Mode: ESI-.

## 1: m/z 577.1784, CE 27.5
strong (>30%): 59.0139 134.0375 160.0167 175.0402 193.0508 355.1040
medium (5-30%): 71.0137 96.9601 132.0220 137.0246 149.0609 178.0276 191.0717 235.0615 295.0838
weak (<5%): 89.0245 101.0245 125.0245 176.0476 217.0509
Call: Ion C24H33O16-, likely [M+CH3COO]- of C22H30O14; structure open. Likely class: Cinnamic acids and derivatives.
Possible structures for C22H30O14 [M+CH3COO]- (probability): Arillatose B, COc1cc(C=CC(=O)OCC2OC(OC3(CO)OC(CO)C(O)C3O)C(O)C(O)C2O)ccc1O 15%; something else 85%
Peak assignments: m/z 355.1040 C16H19O9-; m/z 295.0838 C14H15O7-; m/z 235.0615 C12H11O5-; m/z 217.0509 C12H9O4-; m/z 193.0508 C10H9O4-; m/z 191.0717 C11H11O3-; m/z 178.0276 C9H6O4-•; m/z 175.0402 C10H7O3-; m/z 149.0609 C9H9O2-; m/z 137.0246 C7H5O3-; m/z 134.0375 C8H6O2-•; m/z 71.0137 C3H3O2-; m/z 59.0139 C2H3O2-

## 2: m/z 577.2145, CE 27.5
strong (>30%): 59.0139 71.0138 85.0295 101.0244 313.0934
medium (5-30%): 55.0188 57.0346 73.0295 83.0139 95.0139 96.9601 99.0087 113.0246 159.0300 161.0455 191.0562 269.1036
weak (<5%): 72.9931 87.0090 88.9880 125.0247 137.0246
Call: Best ion formula, uncertain: C25H37O15-.
Peak assignments: m/z 313.0934 C14H17O8-; m/z 269.1036 C13H17O6-; m/z 191.0562 C7H11O6-; m/z 161.0455 C6H9O5-; m/z 159.0300 C6H7O5-; m/z 113.0246 C5H5O3-; m/z 101.0244 C4H5O3-; m/z 99.0087 C4H3O3-; m/z 95.0139 C5H3O2-; m/z 85.0295 C4H5O2-; m/z 83.0139 C4H3O2-; m/z 73.0295 C3H5O2-; m/z 71.0138 C3H3O2-; m/z 59.0139 C2H3O2-; m/z 57.0346 C3H5O-; m/z 55.0188 C3H3O-

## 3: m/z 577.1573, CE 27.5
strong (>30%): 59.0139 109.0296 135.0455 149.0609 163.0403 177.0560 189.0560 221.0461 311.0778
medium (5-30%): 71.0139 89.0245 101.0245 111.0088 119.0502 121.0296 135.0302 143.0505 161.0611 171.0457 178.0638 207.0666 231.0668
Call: Best ion formula, uncertain: C27H29O14-.
Possible structures for C27H30O14 [M-H]- (probability): Methoxygaertneroside, COC(=O)C1=COC(OC2OC(CO)C(O)C(O)C2O)C2C1C=CC21C=C(C(O)c2ccc(O)c(OC)c2)C(=O)O1 19%; something else 81%
Peak assignments: m/z 311.0778 C14H15O8-; m/z 231.0668 C13H11O4-; m/z 221.0461 C11H9O5-; m/z 207.0666 C11H11O4-; m/z 189.0560 C11H9O3-; m/z 178.0638 C10H10O3-•; m/z 177.0560 C10H9O3-; m/z 171.0457 C11H7O2-; m/z 163.0403 C9H7O3-; m/z 161.0611 C10H9O2-; m/z 149.0609 C9H9O2-; m/z 143.0505 C10H7O-; m/z 135.0455 C8H7O2-; m/z 135.0302 C4H7O5-; m/z 121.0296 C7H5O2-; m/z 119.0502 C8H7O-; m/z 111.0088 C5H3O3-; m/z 109.0296 C6H5O2-; m/z 101.0245 C4H5O3-; m/z 89.0245 C3H5O3-; m/z 71.0139 C3H3O2-; m/z 59.0139 C2H3O2-

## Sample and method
Organism listed for the study: Prunus persica
Mass spectrometer: Q Exactive
Title: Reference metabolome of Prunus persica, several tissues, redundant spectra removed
